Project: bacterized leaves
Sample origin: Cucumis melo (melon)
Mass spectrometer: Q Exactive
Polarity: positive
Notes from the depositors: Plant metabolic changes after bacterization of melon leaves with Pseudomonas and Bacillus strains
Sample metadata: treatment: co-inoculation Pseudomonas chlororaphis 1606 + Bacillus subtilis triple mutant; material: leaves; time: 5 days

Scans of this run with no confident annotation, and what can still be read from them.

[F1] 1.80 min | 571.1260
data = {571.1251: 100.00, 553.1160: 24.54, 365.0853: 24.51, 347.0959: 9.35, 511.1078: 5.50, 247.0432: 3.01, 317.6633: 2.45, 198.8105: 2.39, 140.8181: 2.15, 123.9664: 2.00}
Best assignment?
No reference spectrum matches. Candidate ion formulas, none certain: C22H28NaO16+ (74% of fragment height). Mass differences fit H2O to 553.1160.

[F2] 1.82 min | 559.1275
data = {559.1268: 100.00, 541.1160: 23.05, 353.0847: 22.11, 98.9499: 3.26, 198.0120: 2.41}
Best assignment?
Best ion formula, uncertain: C21H28NaO16+.
Annotated peaks: 559.1268: C21H28NaO16+ (precursor) | 541.1160: C21H26NaO15+ (loss of H2O) | 353.0847: C14H18NaO9+

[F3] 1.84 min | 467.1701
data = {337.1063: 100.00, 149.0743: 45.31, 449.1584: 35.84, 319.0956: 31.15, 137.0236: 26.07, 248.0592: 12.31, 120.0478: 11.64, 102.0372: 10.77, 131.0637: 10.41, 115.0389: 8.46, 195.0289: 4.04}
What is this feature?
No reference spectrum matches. Candidate ion formulas, none certain: C18H31N2O10S+ (100% of fragment height). Mass differences fit H2O to 449.1584. Small ions: 115.0389 C5H7O3+.

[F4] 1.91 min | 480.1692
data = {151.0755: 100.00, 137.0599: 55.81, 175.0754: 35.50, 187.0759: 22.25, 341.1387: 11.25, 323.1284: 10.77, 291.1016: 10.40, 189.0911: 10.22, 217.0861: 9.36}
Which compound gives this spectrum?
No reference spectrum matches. Candidate ion formulas, none certain: C23H30NO8S+ (86% of fragment height); C26H27ClN3O4+ (92% of fragment height).

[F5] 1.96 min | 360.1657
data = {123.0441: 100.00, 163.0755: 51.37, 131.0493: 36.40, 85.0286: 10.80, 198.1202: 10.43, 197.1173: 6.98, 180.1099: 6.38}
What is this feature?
Tentatively CC(=O)CCc1ccc(OC2OC(CO)C(O)C(O)C2O)c(O)c1 or a related isomer (C16H22O8, [M+NH4]+).
Ranked candidates for C16H22O8 [M+NH4]+: Myzodendrone, CC(=O)CCc1ccc(O)c(OC2OC(CO)C(O)C(O)C2O)c1, p=0.16 | CC(=O)CCc1ccc(OC2OC(CO)C(O)C(O)C2O)c(O)c1, p=0.08 | something else, p=0.76
Annotated peaks: 197.1173: C11H17O3+ (loss of C5H9NO5) | 163.0755: C10H11O2+ (loss of C6H15NO6) | 131.0493: C9H7O+ | 123.0441: C7H7O2+ | 85.0286: C4H5O2+

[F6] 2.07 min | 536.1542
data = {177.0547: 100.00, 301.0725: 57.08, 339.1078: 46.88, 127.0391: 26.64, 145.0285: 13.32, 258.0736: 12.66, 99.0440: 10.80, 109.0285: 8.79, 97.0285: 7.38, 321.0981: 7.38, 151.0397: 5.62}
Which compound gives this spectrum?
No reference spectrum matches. Formula: undetermined. Small ions: 127.0391 C6H7O3+, 109.0285 C6H5O2+, 99.0440 C5H7O2+, 97.0285 C5H5O2+.

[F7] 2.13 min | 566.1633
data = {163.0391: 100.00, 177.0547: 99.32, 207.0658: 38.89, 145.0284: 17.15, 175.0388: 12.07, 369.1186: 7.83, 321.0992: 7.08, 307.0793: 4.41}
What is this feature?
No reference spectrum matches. Candidate ion formulas, none certain: C27H29NNaO11+ (92% of fragment height).

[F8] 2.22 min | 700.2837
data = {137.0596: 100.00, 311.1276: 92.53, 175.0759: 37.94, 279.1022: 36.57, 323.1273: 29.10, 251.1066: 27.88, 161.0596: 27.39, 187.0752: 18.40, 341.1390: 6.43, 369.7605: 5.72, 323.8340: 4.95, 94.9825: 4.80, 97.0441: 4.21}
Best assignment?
Tentatively COc1cc(C2Oc3c(OC)cc(C=CCOC4OC(CO)C(O)C(O)C4O)cc3C2CO)ccc1OC1OC(CO)C(O)C(O)C1O or a related isomer (C32H42O16, [M+NH4]+). Likely class: 2-arylbenzofuran flavonoids.
Annotated peaks: 341.1390: C20H21O5+ | 323.1273: C20H19O4+ | 311.1276: C19H19O4+ | 279.1022: C18H15O3+ | 251.1066: C17H15O2+ | 187.0752: C12H11O2+ | 175.0759: C11H11O2+ | 161.0596: C10H9O2+ | 137.0596: C8H9O2+

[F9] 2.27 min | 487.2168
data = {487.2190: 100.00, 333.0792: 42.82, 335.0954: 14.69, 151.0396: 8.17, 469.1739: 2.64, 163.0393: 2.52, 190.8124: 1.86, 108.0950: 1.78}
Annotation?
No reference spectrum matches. Candidate ion formulas, none certain: C21H36NaO11+ (73% of fragment height).

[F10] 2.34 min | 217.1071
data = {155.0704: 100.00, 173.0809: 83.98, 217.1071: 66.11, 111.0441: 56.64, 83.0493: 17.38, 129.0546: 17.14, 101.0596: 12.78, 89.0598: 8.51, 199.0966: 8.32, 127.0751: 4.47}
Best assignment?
[M+H]+ of C10H16O5; best candidate, uncertain: Lactone G (AA-DEG), O=C1CCCCC(=O)OCCOCCO1.
Ranked candidates for C10H16O5 [M+H]+: Lactone G (AA-DEG), O=C1CCCCC(=O)OCCOCCO1, p=0.62 | something else, p=0.38
Annotated peaks: 217.1071: C10H17O5+ (precursor) | 199.0966: C10H15O4+ (loss of H2O) | 173.0809: C8H13O4+ (loss of C2H4O) | 155.0704: C8H11O3+ (loss of C2H6O2) | 129.0546: C6H9O3+ (loss of C4H8O2) | 127.0751: C7H11O2+ (loss of C3H6O3) | 111.0441: C6H7O2+ (loss of C4H10O3) | 101.0596: C5H9O2+ (loss of C5H8O3) | 89.0598: C4H9O2+ (loss of C6H8O3) | 83.0493: C5H7O+ (loss of C5H10O4)

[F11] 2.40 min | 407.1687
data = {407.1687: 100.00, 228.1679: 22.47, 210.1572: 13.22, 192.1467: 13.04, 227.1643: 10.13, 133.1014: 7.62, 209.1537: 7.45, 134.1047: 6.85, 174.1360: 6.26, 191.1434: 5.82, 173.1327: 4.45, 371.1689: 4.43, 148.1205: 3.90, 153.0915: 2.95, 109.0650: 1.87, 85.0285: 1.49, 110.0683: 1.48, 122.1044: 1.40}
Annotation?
Best ion formula, uncertain: C19H28NaO8+. This ion alone may not settle the call.

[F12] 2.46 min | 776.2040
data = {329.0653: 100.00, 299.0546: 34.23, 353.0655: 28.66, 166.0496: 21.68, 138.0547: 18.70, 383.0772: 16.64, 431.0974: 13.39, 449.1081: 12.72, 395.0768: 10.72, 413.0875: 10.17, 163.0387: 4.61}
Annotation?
C35H38NO19+; most likely C35H37NO19 as [M+H]+. No structure assigned.
Annotated peaks: 449.1081: C21H21O11+ | 431.0974: C21H19O10+ | 413.0875: C21H17O9+ | 395.0768: C21H15O8+ | 383.0772: C20H15O8+ | 353.0655: C19H13O7+ | 329.0653: C17H13O7+ | 299.0546: C16H11O6+ | 166.0496: C8H8NO3+ | 163.0387: C9H7O3+ | 138.0547: C7H8NO2+

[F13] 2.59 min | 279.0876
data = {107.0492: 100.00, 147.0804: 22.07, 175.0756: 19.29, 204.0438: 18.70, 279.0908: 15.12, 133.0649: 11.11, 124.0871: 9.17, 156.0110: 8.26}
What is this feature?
Best ion formula, uncertain: C14H15O6+. This ion alone may not settle the call.
Annotated peaks: 175.0756: C11H11O2+ (loss of C3H4O4) | 147.0804: C10H11O+ (loss of C4H4O5) | 133.0649: C9H9O+ (loss of C5H6O5) | 107.0492: C7H7O+ (loss of C7H8O5)

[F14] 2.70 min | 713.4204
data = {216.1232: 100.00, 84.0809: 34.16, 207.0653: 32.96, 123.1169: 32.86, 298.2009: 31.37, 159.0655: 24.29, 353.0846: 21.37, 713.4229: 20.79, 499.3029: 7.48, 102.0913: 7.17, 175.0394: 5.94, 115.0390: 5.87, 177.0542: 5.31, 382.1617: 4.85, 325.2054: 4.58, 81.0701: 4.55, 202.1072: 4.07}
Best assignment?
Best ion formula, uncertain: C36H61N2O12+.
Annotated peaks: 713.4229: C36H61N2O12+ (precursor) | 499.3029: C25H43N2O8+ | 298.2009: C16H28NO4+ | 216.1232: C10H18NO4+ | 207.0653: C11H11O4+ | 202.1072: C9H16NO4+ | 177.0542: C10H9O3+ | 175.0394: C10H7O3+ | 159.0655: C7H11O4+ | 123.1169: C9H15+ | 115.0390: C5H7O3+ | 102.0913: C5H12NO+ | 84.0809: C5H10N+ | 81.0701: C6H9+

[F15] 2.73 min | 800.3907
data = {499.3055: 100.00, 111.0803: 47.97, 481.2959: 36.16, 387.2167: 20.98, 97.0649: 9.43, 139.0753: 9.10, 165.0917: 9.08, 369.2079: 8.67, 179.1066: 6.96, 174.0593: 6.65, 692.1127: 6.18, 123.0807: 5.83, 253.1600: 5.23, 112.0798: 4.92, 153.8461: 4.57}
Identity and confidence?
Best ion formula, uncertain: C39H62NO14S+.
Annotated peaks: 499.3055: C30H43O6+ | 481.2959: C30H41O5+ | 387.2167: C23H31O5+ | 179.1066: C11H15O2+ | 174.0593: C7H12NO2S+ | 165.0917: C10H13O2+ | 139.0753: C8H11O2+ | 123.0807: C8H11O+ | 111.0803: C7H11O+ | 97.0649: C6H9O+
